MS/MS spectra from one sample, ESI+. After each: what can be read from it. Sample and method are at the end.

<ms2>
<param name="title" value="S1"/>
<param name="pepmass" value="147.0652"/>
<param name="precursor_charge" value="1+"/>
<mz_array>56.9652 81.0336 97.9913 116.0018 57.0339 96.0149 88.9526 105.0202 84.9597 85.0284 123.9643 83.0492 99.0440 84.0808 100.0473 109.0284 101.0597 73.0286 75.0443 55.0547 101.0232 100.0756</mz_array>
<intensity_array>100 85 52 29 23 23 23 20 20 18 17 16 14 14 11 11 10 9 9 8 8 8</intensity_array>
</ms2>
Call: Neutral losses: CH2O2 to 101.0597, CH2O2 + H2O to 83.0492. Low-mass fragments fit 101.0597 C5H9O2+, 101.0232 C4H5O3+, 99.0440 C5H7O2+, 85.0284 C4H5O2+, 84.0808 C5H10N+, 83.0492 C5H7O+, 81.0336 C5H5O+, 75.0443 C3H7O2+, 73.0286 C3H5O2+, 57.0339 C3H5O+, 55.0547 C4H7+. tR 1.1 min.

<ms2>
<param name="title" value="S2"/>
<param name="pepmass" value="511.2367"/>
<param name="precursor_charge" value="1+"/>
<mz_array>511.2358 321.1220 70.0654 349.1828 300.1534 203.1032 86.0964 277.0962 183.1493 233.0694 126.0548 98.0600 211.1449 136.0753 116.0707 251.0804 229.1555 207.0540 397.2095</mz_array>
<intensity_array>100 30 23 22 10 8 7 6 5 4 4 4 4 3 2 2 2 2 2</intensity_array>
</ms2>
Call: Low-mass fragments fit 136.0753 C8H10NO+, 126.0548 C6H8NO2+, 116.0707 C5H10NO2+, 98.0600 C5H8NO+, 86.0964 C5H12N+, 70.0654 C4H8N+. tR 1.1 min.

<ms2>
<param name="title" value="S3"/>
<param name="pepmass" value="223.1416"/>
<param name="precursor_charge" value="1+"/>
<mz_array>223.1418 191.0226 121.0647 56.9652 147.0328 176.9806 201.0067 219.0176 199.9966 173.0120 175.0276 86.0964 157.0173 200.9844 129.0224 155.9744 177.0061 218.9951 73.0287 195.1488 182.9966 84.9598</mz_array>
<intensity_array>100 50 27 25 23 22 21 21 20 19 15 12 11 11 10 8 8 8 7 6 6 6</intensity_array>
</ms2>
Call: The ion is C10H20N2NaO2+. Another ion of the same compound would help confirm this. Much of the strong signal is not assigned to this ion. tR 1.1 min.

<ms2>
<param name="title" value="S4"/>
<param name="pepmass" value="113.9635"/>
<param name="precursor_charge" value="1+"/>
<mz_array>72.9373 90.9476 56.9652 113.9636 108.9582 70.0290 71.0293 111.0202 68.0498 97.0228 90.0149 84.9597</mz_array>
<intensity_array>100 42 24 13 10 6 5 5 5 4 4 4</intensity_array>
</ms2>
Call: Likely iron adduct ion: FeC2H4NO+. Estimated probability 0.97. tR 1.1 min.

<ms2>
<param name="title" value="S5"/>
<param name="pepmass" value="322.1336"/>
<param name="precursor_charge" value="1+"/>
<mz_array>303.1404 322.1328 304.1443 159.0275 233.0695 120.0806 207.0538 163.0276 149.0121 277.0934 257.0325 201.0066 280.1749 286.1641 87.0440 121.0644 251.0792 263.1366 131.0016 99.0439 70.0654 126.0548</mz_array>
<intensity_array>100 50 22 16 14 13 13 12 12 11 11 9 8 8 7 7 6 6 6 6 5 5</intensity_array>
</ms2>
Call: Low-mass fragments fit 126.0548 C6H8NO2+, 121.0644 C8H9O+, 120.0806 C8H10N+, 99.0439 C5H7O2+, 87.0440 C4H7O2+, 70.0654 C4H8N+. tR 1.1 min.

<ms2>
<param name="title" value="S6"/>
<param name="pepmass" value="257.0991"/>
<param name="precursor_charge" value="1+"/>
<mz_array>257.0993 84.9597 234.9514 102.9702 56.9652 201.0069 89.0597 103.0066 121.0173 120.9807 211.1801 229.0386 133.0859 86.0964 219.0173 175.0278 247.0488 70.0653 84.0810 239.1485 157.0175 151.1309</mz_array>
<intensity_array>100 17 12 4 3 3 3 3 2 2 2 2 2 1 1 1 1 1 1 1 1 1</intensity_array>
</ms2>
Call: Ion formula probably C10H18NaO6+. Another ion of the same compound would help confirm this. tR 1.1 min.

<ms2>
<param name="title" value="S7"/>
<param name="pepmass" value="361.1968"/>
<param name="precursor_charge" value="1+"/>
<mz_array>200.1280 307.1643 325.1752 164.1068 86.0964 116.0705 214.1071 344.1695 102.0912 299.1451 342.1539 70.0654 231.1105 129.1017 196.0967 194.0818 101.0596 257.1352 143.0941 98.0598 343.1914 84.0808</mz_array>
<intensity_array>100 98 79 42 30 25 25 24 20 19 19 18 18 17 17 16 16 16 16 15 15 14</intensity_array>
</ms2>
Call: Likely formula C16H28N2O7 ([M+H]+, ion C16H29N2O7+). A better scan would help confirm this. Estimated probability 0.81. tR 1.1 min.
Peak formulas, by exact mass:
70.0654: C4H8N+
84.0808: C5H10N+
86.0964: C5H12N+
98.0598: C5H8NO+
101.0596: C5H9O2+
102.0912: C5H12NO+
116.0705: C5H10NO2+
129.1017: C6H13N2O+
164.1068: C10H14NO+
194.0818: C10H12NO3+
196.0967: C10H14NO3+
200.1280: C10H18NO3+
214.1071: C10H16NO4+
257.1352: C8H21N2O7+
307.1643: C16H23N2O4+
325.1752: C16H25N2O5+
344.1695: C16H26NO7+

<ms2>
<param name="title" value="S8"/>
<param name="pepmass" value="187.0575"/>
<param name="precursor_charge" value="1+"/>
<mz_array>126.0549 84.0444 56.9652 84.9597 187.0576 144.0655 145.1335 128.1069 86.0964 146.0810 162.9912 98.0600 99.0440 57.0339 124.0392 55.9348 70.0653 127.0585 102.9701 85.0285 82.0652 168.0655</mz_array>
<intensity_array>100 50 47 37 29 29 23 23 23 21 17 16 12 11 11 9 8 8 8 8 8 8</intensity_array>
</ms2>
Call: Low-mass fragments fit 84.0444 C4H6NO+, 82.0652 C5H8N+, 57.0339 C3H5O+. tR 1.1 min.

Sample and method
Species: Homo sapiens
Mass spectrometer: Q Exactive
Study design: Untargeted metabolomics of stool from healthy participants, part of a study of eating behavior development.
Sample: extract: ethanol-water (9:1); method: C18 RP-UHPLC, Q Exactive, positive mode; clinical group: healthy; material: stool
Study: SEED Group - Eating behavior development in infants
